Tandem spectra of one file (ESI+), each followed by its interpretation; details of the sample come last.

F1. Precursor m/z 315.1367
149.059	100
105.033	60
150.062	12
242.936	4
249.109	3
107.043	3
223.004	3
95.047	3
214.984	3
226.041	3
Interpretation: Formula candidates: C14H23N2O4S+ (score 0.13, explains 79%). tR 260 s.

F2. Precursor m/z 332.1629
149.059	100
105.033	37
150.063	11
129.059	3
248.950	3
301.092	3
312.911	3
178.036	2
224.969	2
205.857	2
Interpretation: Formula candidates: C17H22N3O4+ (score 0.08, explains 74%). tR 367 s.

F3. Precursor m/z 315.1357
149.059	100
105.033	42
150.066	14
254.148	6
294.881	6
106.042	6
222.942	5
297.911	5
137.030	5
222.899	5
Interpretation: Ion formula probably C16H24ClO4+. Another ion of the same compound would help confirm this. tR 387 s.
Peak formulas, by exact mass: 105.033 C7H5O+ | 149.059 C9H9O2+

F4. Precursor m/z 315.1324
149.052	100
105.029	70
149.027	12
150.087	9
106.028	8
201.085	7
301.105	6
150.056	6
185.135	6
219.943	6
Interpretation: Formula candidates: C10H24N2O7P+ (score 0.09, explains 71%). tR 419 s.

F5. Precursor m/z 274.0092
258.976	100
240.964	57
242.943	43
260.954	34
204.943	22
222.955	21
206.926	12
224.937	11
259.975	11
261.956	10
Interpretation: Reads as inorganic or metal-containing ion. tR 470 s.

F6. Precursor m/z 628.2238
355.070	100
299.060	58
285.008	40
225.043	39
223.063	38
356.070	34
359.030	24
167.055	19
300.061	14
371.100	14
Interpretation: Reads as siloxane background ion. tR 746 s.

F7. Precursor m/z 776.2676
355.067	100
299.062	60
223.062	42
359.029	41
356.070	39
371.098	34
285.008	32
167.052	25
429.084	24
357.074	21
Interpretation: Reads as siloxane background ion. tR 762 s.

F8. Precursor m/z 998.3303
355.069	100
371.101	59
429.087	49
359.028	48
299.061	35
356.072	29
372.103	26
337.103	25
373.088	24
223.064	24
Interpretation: Reads as siloxane background ion. tR 803 s.

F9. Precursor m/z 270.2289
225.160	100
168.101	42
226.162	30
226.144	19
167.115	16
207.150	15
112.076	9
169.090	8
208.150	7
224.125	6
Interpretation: No annotation. tR 808 s.

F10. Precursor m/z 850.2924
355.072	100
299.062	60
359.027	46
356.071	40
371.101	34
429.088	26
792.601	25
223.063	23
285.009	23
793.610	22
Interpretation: Reads as siloxane background ion. tR 808 s.

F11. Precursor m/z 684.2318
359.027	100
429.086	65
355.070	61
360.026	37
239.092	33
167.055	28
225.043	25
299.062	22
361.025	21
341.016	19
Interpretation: Reads as siloxane background ion. tR 821 s.

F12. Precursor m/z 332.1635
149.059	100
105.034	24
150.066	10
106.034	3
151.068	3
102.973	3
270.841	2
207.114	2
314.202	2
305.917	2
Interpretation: Ion formula probably C16H27ClNO4+. This spectrum alone may not be enough to confirm it. tR 918 s.
Structure candidates for C16H23ClO4 [M+NH4]+, most likely first: O=C(OCCOCCOCCCCCCl)c1ccccc1 (in silico) (0.10) | other (0.90)
Peak formulas, by exact mass: 105.034 C7H5O+ | 149.059 C9H9O2+

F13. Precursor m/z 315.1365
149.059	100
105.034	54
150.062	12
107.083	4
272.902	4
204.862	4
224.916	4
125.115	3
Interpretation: Formula candidates: C17H19N2O4+ (score 0.11, explains 75%). tR 1029 s.

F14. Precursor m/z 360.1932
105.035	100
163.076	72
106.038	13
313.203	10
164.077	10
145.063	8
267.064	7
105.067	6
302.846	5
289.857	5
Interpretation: Formula candidates: C19H26N3O4+ (score 0.13, explains 77%). tR 1066 s.

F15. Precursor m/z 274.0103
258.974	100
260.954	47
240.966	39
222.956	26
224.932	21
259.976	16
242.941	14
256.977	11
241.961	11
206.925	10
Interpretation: Reads as inorganic or metal-containing ion. tR 1081 s.

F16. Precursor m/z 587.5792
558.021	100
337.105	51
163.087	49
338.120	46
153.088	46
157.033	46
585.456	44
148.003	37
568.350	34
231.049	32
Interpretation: Ion formula probably C37H76N2NaO+. Another ion of the same compound would help confirm this. tR 1191 s.

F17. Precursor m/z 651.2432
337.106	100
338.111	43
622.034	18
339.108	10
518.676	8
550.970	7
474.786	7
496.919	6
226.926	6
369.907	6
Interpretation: Formula candidates: C33H40NaO12+ (score 0.09, explains 50%). tR 1250 s.

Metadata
Species named by the depositors: Colostethus panamansis
Mass spectrometer: maXis
Study design: Bacterial isolates cultured from the skin of Panamanian rocket frogs were extracted and profiled by LC-MS/MS to map metabolites onto a 3D frog model. Isolates come from dorsal and ventral body regions of four frogs. Controls include an R2A medium blank and pure compounds.
Medium: R2A broth
Extract: ethyl acetate
Setting: ventral skin
Title: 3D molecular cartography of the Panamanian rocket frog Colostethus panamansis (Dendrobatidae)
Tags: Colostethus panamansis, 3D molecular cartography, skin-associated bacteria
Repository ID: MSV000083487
